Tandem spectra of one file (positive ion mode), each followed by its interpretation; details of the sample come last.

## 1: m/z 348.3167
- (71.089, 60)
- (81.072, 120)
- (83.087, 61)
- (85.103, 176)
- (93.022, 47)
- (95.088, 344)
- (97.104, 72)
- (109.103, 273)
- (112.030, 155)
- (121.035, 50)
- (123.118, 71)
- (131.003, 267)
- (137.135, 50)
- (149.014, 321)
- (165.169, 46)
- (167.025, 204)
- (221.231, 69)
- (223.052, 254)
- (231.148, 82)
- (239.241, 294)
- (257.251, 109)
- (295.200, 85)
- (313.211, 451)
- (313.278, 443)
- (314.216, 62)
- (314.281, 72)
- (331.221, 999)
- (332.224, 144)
Mass differences fit H2O + NH3 to 313.278, C3H9NO2 to 257.251. Ion C19H42NO4+, likely [M+NH4]+ of C19H38O4; structure open. Much of the strong signal is not assigned to this ion. Elutes at 476 s.

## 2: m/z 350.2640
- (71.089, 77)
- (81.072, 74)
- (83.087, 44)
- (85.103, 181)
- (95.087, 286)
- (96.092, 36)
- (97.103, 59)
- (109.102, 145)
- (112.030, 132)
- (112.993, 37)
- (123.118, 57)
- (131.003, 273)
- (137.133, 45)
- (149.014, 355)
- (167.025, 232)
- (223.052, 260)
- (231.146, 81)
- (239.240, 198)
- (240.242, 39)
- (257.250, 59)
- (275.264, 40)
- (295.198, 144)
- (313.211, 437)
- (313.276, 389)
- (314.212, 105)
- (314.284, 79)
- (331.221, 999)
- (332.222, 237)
Low-mass fragments fit 95.087 C7H11+, 85.103 C6H13+, 81.072 C6H9+. Elutes at 476 s.

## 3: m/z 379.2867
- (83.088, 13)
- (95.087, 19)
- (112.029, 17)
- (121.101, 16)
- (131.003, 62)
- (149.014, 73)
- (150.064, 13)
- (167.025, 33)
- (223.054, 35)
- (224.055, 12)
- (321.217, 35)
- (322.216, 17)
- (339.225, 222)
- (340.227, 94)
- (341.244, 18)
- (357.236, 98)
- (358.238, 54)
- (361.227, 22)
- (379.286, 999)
Best ion formula, uncertain: C23H39O4+. This scan alone may not settle the call. Elutes at 485 s.

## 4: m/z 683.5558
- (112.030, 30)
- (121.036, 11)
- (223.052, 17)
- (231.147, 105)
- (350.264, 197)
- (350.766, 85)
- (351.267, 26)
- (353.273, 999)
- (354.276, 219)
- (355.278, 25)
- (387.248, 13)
Best ion formula, uncertain: C38H76NaO8+. This scan alone may not settle the call. (p = 0.66). Elutes at 471 s.

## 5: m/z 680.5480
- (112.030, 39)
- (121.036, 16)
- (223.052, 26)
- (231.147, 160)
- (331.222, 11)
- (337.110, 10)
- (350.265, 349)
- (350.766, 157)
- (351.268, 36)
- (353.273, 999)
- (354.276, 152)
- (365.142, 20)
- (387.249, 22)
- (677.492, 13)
Candidate ion formulas, none certain: C35H74N3O9+ (score 0.08, explains 84%). Elutes at 472 s.

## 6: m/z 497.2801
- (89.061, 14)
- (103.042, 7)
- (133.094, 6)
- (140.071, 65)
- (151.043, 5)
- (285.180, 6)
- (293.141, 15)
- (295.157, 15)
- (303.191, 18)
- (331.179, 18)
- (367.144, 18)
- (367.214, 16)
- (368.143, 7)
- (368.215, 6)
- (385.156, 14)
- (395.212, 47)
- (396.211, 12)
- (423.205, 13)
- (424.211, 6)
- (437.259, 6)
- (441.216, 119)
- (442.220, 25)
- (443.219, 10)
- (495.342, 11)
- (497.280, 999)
Mass differences fit C4H8 to 441.216. Best ion formula, uncertain: C24H42NaO9+. This scan alone may not settle the call. (p = 0.69). Elutes at 461 s.

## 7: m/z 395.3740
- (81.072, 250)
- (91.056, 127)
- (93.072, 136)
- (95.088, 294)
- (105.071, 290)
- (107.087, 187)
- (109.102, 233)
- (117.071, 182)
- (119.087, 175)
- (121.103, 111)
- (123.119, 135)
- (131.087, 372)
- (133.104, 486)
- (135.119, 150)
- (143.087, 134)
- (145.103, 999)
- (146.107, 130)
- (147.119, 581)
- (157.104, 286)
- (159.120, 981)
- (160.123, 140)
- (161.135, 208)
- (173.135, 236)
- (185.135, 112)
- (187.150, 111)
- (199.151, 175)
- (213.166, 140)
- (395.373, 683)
Best ion formula, uncertain: C29H47+. This scan alone may not settle the call. (p = 0.72). Elutes at 474 s.

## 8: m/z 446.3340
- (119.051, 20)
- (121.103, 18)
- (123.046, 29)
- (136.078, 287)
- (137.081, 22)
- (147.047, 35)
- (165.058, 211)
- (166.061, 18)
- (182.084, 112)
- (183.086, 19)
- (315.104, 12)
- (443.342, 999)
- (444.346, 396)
The ion is C27H44NO4+. This scan alone may not settle the call. Much of the strong signal is not assigned to this ion. Elutes at 463 s.

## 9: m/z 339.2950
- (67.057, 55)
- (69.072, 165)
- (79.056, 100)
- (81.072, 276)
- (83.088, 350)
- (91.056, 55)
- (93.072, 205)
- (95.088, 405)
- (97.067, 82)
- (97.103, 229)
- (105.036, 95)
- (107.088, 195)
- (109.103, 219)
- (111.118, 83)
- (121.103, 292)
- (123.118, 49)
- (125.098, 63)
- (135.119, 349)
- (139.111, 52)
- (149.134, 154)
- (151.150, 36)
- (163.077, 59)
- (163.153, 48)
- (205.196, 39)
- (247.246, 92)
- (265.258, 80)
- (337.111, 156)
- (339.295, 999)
Tentatively the lipid MG 18:1 (C21H40O4, [M+H-H2O]+). (p = 0.50). Elutes at 479 s.

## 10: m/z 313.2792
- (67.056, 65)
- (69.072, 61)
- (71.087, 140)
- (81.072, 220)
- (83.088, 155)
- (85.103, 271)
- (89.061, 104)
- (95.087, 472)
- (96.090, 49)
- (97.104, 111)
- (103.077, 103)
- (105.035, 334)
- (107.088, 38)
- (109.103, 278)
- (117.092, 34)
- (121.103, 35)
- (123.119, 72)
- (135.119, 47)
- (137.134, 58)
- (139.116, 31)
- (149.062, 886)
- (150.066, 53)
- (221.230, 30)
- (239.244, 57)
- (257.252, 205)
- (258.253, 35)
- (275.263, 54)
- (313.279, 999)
Best ion formula, uncertain: C19H37O3+. This scan alone may not settle the call. (p = 0.85). Elutes at 471 s.

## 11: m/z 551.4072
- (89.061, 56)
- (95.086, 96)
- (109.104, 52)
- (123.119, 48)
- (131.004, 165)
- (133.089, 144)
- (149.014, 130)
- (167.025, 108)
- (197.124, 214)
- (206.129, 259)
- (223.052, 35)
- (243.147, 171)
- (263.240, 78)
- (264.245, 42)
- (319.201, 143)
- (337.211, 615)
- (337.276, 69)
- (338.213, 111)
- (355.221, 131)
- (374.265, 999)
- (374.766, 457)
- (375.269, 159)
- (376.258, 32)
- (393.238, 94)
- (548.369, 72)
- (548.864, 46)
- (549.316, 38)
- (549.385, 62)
Low-mass fragments fit 109.104 C8H13+, 89.061 C4H9O2+. Elutes at 460 s.

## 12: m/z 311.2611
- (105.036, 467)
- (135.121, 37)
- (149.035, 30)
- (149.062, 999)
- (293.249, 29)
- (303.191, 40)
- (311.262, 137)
Candidate ion formulas, none certain: C19H35O3+ (score 0.89, explains 77%). Elutes at 460 s.

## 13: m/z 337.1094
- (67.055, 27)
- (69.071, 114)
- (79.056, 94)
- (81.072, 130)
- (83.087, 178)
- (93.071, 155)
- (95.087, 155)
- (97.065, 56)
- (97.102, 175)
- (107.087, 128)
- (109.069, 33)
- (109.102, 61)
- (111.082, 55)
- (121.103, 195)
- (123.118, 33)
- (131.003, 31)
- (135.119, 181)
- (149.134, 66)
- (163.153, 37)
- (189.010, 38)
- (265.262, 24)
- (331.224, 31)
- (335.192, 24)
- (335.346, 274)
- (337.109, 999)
Best ion formula, uncertain: C18H18NaO5+. Another ion of the same compound would help confirm this. (p = 0.88). Elutes at 482 s.

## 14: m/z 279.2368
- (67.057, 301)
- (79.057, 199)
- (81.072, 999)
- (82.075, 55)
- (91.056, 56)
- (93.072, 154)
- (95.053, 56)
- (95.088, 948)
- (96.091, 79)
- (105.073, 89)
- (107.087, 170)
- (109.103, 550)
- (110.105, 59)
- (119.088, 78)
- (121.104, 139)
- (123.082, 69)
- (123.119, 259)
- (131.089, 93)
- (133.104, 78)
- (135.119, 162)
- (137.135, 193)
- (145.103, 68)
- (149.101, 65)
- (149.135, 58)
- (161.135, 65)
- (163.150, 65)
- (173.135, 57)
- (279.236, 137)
Probably FA 18:3, C18H30O2, as [M+H]+. (p = 0.81). Elutes at 459 s.

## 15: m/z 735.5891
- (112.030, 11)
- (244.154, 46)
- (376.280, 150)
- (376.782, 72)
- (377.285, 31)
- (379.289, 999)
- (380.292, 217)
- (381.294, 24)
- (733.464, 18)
Best ion formula, uncertain: C42H80NaO8+. This scan alone may not settle the call. (p = 0.55). Elutes at 481 s.

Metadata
Species: Homo sapiens
Acquired on: maXis
Preparation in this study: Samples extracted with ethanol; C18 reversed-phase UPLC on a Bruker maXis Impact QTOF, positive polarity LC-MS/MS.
Clinical group: healthy late preterm infant
Method: C18 RP-UPLC maXis Impact positive mode
Material: feces
